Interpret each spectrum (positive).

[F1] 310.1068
210.0543; 2.3 C13H8NO2+
213.1134; 4.8
214.0980; 1.7
214.1209; 10.2
238.0860; 34.9 C15H12NO2+ loss of C3H4O2
239.0900; 5.8
282.0753; 20.9 C16H12NO4+ loss of C2H4
283.0792; 3.5
293.0129; 1.2
310.1066; 100.0 precursor
Assignment: Tentative composition C18H16NO4+. A better scan would help confirm this. Confidence 0.67. It comes off at 2.1 min.

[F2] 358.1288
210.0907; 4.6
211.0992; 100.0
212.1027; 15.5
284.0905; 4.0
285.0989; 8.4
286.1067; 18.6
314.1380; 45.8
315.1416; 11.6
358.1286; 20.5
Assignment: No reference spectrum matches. Candidate ion formulas, none certain: C19H20NO6+ 0.87. If right, neutral C19H19NO6, [M+H]+. If C19H20NO6+: peaks explained: 314.1380 C18H20NO4+, 286.1067 C16H16NO4+, 210.0907 C14H12NO+. Losses from the precursor: CO2 to 314.1380. It comes off at 1.9 min.

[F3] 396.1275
114.0550; 27.4 C5H8NO2+
119.0490; 3.4
126.0551; 15.7 C6H8NO2+
147.0445; 17.5 C9H7O2+
163.0391; 5.1 C9H7O3+
169.0133; 5.0 C7H5O5+
175.0390; 27.9 C10H7O3+
191.0342; 5.2 C10H7O4+
193.0855; 3.7
219.0291; 67.3 C11H7O5+
220.0332; 4.9
237.0388; 13.5 C11H9O6+
247.0359; 5.1
247.0600; 100.0 C13H11O5+
248.0636; 14.8
265.0699; 8.9 C13H13O6+
306.0971; 3.9
332.0754; 10.1 C16H14NO7+ loss of C2H8O2
Assignment: Tentative composition C18H22NO9+. This ion alone may not settle the call. Confidence 0.64. It comes off at 2.0 min.

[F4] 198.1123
69.0702; 33.1 C5H9+
74.0966; 26.0 C4H12N+
81.0699; 8.1 C6H9+
95.0854; 9.5 C7H11+
97.0078; 9.8
100.0753; 9.5 C5H10NO+ loss of C5H6O2
106.9920; 36.8
111.1168; 32.3 C8H15+ loss of C2HNO3
125.0024; 76.1
126.9551; 9.7
144.9656; 7.9
152.1069; 58.0 C9H14NO+ loss of CH2O2
158.0029; 52.0
174.9850; 44.9
176.0132; 24.5
180.1017; 100.0 C10H14NO2+ loss of H2O
181.1051; 13.9
198.1122; 70.7 precursor
Assignment: Likely formula C10H15NO3 ([M+H]+, ion C10H16NO3+). Confidence 0.81. It comes off at 1.8 min.

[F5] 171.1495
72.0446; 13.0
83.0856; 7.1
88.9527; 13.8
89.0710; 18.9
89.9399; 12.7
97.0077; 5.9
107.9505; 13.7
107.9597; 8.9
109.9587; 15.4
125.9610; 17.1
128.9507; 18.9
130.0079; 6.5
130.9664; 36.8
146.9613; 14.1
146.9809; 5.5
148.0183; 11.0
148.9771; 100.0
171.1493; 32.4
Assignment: Tentative composition C9H19N2O+. Some main peaks are unassigned, so the spectrum may be mixed. It comes off at 1.9 min.

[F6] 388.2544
79.9542; 3.8
87.0441; 4.5 C4H7O2+
89.0597; 100.0 C4H9O2+ from *CCOCCO
90.0632; 3.6
121.0835; 3.9
133.0859; 74.4 C6H13O3+ from *CCOCCOCCO
134.0889; 4.1
177.1121; 6.6 C8H17O4+ from *CCOCCOCCOCCO
223.0638; 4.9
371.2278; 20.3 C16H35O9+ loss of NH3
372.2298; 5.2
Assignment: [M+NH4]+ of C16H34O9, probably Octaethylene glycol, OCCOCCOCCOCCOCCOCCOCCOCCO. Class: Organooxygen compounds. Confidence 0.89. It comes off at 2.0 min.
Candidates for C16H34O9 [M+NH4]+, with the chance of each: 89% Octaethylene glycol, OCCOCCOCCOCCOCCOCCOCCOCCO; 11% something else

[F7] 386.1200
191.0313; 4.7 C8H8NaO4+
207.0262; 21.8 C8H8NaO5+
210.0889; 100.0 C12H13NNaO+
211.0915; 11.7
228.0994; 75.2 C12H15NNaO2+
229.1033; 9.3
296.0892; 4.3 C15H15NNaO4+ loss of C3H6O3
324.1206; 7.5 C17H19NNaO4+ loss of CH2O3
342.1318; 10.2 C17H21NNaO5+ loss of CO2
345.0005; 6.8
368.1099; 15.7 C18H19NNaO6+ loss of H2O
386.1209; 29.9 precursor
Assignment: Likely formula C18H21NO7 ([M+Na]+, ion C18H21NNaO7+). Confidence 0.71. It comes off at 2.1 min.

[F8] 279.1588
57.0704; 24.3 C4H9+
80.9479; 3.1
84.9597; 8.2
149.0234; 100.0 C8H5O3+
150.0267; 11.5
167.0348; 3.4
213.9225; 16.6
228.9127; 3.3
Assignment: [M+H]+ of C16H22O4; a weak lead is Dibutyl phthalate, CCCCOC(=O)c1ccccc1C(=O)OCCCC or something close to it. Class: Benzene and substituted derivatives. A better scan would help confirm this. Confidence 0.53. It comes off at 1.9 min.
Candidates for C16H22O4 [M+H]+, with the chance of each: 53% Dibutyl phthalate, CCCCOC(=O)c1ccccc1C(=O)OCCCC; 8% Diisobutyl phthalate, CC(C)COC(=O)c1ccccc1C(=O)OCC(C)C; 39% something else

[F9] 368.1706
113.0233; 9.5 C5H5O3+
131.0340; 18.8 C5H7O4+
145.0495; 17.2 C6H9O4+
159.0653; 100.0 C7H11O4+
160.0687; 5.8
164.1072; 49.6 C10H14NO+
187.0601; 5.2 C8H11O5+
206.1172; 10.7 C12H16NO2+
207.1211; 17.2 C9H19O5+
244.0975; 9.1
272.0919; 20.5 C15H14NO4+ loss of C3H12O3
273.0940; 5.0
304.1173; 28.8 C16H18NO5+ loss of C2H8O2
305.1209; 6.0
318.1333; 17.7 C17H20NO5+ loss of CH6O2
350.1600; 63.1 C18H24NO6+ loss of H2O
351.1639; 14.2
368.1711; 19.8 precursor
Assignment: Likely formula C18H25NO7 ([M+H]+, ion C18H26NO7+). Confidence 0.85. It comes off at 2.0 min.

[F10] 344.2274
80.0349; 3.8
89.0599; 100.0 C4H9O2+
105.0334; 7.0 C7H5O+
133.0860; 71.6 C6H13O3+
134.0894; 4.0
163.0751; 7.8 C10H11O2+
177.1121; 10.1 C8H17O4+
287.1981; 5.2
303.9304; 4.8
327.2011; 32.0 C14H31O8+ loss of NH3
328.2029; 6.2
Assignment: [M+NH4]+ of C14H30O8; best candidate, uncertain: heptaethylene glycol, OCCOCCOCCOCCOCCOCCOCCO. Class: Organooxygen compounds. Confidence 0.69. It comes off at 1.9 min.
Candidates for C14H30O8 [M+NH4]+, with the chance of each: 69% heptaethylene glycol, OCCOCCOCCOCCOCCOCCOCCO; 31% something else

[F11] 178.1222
55.9349; 1.4
58.0656; 18.1 C3H8N+
59.0496; 1.3
59.0735; 1.3
88.9685; 1.2
91.0543; 8.3 C7H7+ loss of C4H9NO
119.0491; 39.8 C8H7O+ loss of C3H9N
120.0524; 3.3
128.9507; 5.3
135.9454; 2.2
146.9613; 3.5
149.0233; 2.5
153.9558; 1.8
155.9743; 1.2
178.1226; 100.0 precursor
Assignment: [M]+ of C11H16NO; best candidate, uncertain: trimethyl(phenacyl)azanium, C[N+](C)(C)CC(=O)c1ccccc1. Confidence 0.63. It comes off at 2.1 min.
Candidates for C11H16NO [M]+, with the chance of each: 63% trimethyl(phenacyl)azanium, C[N+](C)(C)CC(=O)c1ccccc1; 37% something else

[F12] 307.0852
65.0389; 2.3 C5H5+
93.0335; 4.0 C6H5O+
108.0444; 1.6 C6H6NO+
120.0443; 6.3 C7H6NO+ from *c1ccc(NC=O)cc1
122.0712; 2.3 C6H8N3+ from *Nc1nc(C)cc(C)n1
123.0790; 10.4
124.0869; 30.6 C6H10N3+ from *Nc1nc(C)cc(C)n1
125.0905; 2.0
136.0392; 9.3 C7H6NO2+
138.0549; 2.9 C7H8NO2+
148.0504; 9.2 C7H6N3O+
184.0062; 23.1 C7H6NO3S+ from *S(=O)(=O)c1ccc(NC=O)cc1
192.1017; 1.9 C11H14NO2+
204.0437; 36.7 C6H10N3O3S+
205.0467; 3.0
241.1083; 12.8 C13H13N4O+ loss of H2O2S
242.1117; 2.3
307.0851; 100.0 precursor
Assignment: [M+H]+ of C13H14N4O3S, probably Cc1cc(C)nc(NS(=O)(=O)c2ccc(NC=O)cc2)n1. Class: Benzene and substituted derivatives. Confidence 0.73. It comes off at 2.0 min.
Candidates for C13H14N4O3S [M+H]+, with the chance of each: 73% Cc1cc(C)nc(NS(=O)(=O)c2ccc(NC=O)cc2)n1; 27% something else

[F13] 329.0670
64.9596; 2.4
73.0285; 2.2 C3H5O2+
89.0596; 2.7
98.9841; 37.3
123.9804; 2.1
124.0868; 13.4 C6H10N3+
165.1135; 4.0
176.9908; 2.2
193.8881; 2.2
199.8115; 2.2
207.1241; 12.4
238.0872; 2.7
240.8377; 2.3
264.8730; 3.7
282.0754; 4.0
283.1729; 2.3
310.1068; 11.3
329.0675; 100.0 precursor
Assignment: [M+Na]+ of C13H14N4O3S; best candidate, uncertain: Cc1cc(C)nc(NS(=O)(=O)c2ccc(NC=O)cc2)n1. Class: Benzene and substituted derivatives. This ion alone may not settle the call. Confidence 0.68. It comes off at 2.0 min.

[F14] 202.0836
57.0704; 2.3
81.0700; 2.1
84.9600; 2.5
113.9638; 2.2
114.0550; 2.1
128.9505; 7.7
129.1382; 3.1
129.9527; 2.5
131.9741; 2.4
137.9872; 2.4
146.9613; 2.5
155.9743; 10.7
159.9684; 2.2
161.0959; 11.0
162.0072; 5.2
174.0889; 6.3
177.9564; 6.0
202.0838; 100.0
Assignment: Tentative composition C10H13NNaO2+. This ion alone may not settle the call. It comes off at 1.8 min.

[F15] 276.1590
84.9596; 0.7
157.0494; 2.1
186.1272; 0.7 C13H16N+ loss of C3H6O3
230.1176; 0.7 C14H16NO2+ loss of C2H6O
234.9513; 0.9
235.1694; 6.5
248.1278; 14.5 C14H18NO3+ loss of C2H4
249.1302; 1.7
253.8792; 0.7
276.1588; 100.0 precursor
Assignment: Tentative composition C16H22NO3+. Confidence 0.67. It comes off at 1.8 min.

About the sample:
Acquired on: Q Exactive
Study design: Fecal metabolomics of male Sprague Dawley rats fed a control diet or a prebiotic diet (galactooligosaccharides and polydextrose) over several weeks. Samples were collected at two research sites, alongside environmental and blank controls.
Run details: run type: standard; material: sulfa drug standard mix (sulfamethazine, sulfamethizole, sulfachloropyridazine, amitriptyline, coumarin 314)
Study: ONR RatStudy
